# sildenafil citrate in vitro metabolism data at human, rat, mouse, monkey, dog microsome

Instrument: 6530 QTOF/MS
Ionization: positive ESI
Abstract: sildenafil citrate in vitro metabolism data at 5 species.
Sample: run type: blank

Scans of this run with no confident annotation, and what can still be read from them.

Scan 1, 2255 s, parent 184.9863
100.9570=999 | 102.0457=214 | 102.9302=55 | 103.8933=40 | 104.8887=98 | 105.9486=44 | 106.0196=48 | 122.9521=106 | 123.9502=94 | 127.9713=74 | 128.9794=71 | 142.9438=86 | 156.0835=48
Likely inorganic or metal-containing ion. Confidence 0.65.

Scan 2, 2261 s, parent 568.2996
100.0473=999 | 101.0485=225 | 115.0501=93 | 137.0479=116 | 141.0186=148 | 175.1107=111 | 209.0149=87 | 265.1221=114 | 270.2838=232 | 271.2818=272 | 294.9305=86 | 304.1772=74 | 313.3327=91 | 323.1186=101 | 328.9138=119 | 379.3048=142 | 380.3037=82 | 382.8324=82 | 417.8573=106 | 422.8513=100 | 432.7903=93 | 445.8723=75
Unknown.

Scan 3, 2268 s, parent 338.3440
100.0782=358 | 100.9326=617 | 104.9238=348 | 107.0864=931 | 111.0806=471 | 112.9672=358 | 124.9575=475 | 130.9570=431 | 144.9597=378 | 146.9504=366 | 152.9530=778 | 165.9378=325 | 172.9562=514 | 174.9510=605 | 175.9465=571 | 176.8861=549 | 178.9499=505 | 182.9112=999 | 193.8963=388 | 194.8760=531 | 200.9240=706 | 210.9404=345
Not annotated.

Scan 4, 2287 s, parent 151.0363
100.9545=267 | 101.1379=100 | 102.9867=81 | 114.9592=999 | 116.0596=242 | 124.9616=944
Likely inorganic or metal-containing ion. A better scan would help confirm this. Confidence 0.78.

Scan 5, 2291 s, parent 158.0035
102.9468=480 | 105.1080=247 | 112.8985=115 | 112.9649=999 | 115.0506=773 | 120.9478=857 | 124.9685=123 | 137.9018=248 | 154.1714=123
Likely inorganic or metal-containing ion. Confidence 0.65.

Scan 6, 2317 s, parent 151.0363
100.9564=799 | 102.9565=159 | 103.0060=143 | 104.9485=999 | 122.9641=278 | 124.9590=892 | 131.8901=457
Likely inorganic or metal-containing ion. A better scan would help confirm this. Confidence 0.78.

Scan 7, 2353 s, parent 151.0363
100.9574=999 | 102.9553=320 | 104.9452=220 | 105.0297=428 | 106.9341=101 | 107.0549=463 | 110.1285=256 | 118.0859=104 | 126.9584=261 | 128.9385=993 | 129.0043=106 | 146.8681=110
Likely inorganic or metal-containing ion. A better scan would help confirm this. Confidence 0.78.

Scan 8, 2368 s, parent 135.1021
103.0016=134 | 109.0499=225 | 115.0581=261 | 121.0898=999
The ion is C6H15O3+. A better scan would help confirm this. Much of the strong signal is not assigned to this ion.

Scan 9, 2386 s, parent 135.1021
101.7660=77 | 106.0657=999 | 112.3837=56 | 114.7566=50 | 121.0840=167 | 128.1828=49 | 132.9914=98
Best ion formula, uncertain: C6H15O3+. A better scan would help confirm this. Much of the strong signal is not assigned to this ion.

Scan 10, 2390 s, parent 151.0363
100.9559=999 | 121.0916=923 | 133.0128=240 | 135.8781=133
Likely inorganic or metal-containing ion. A better scan would help confirm this. Confidence 0.78.

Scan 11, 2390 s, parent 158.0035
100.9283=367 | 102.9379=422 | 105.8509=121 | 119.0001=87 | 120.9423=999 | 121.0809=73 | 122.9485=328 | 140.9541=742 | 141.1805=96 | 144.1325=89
Likely inorganic or metal-containing ion. Confidence 0.65.

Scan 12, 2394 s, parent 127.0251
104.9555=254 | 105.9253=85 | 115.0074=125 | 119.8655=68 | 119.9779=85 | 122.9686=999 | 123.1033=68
Likely inorganic or metal-containing ion. Confidence 0.65.

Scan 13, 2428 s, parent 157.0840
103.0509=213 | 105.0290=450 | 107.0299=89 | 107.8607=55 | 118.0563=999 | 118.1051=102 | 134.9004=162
Precursor loses 3 H2O to 103.0509.

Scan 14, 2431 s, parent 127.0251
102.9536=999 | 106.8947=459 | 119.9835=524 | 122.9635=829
Likely inorganic or metal-containing ion. Confidence 0.65.

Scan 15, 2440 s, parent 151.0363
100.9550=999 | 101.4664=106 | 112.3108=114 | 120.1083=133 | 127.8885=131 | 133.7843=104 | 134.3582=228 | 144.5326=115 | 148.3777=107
Likely inorganic or metal-containing ion. A better scan would help confirm this. Confidence 0.78.

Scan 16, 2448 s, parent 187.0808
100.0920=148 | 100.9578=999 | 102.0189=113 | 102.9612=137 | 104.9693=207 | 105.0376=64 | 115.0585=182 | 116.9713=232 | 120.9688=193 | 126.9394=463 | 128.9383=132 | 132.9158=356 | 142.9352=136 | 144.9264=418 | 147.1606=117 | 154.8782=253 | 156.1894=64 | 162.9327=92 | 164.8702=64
Likely inorganic or metal-containing ion. A better scan would help confirm this. Confidence 0.78.

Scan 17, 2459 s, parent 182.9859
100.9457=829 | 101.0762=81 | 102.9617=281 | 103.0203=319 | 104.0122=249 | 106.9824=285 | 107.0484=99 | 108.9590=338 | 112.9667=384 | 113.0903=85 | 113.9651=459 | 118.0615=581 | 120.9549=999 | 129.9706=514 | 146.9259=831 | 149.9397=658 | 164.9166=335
Likely inorganic or metal-containing ion. Confidence 0.65.

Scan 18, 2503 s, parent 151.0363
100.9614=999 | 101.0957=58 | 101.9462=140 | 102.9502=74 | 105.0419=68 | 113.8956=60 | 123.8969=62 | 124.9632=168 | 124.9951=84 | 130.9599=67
Likely inorganic or metal-containing ion. Confidence 0.80.

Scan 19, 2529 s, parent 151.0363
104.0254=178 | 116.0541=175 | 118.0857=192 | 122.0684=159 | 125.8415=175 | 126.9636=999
Likely inorganic or metal-containing ion. A better scan would help confirm this. Confidence 0.78.

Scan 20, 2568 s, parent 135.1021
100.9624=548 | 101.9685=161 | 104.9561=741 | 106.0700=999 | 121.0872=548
Best ion formula, uncertain: C6H15O3+. Much of the strong signal is not assigned to this ion.

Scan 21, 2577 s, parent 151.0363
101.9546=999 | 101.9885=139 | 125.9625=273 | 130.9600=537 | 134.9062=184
Likely inorganic or metal-containing ion. A better scan would help confirm this. Confidence 0.78.
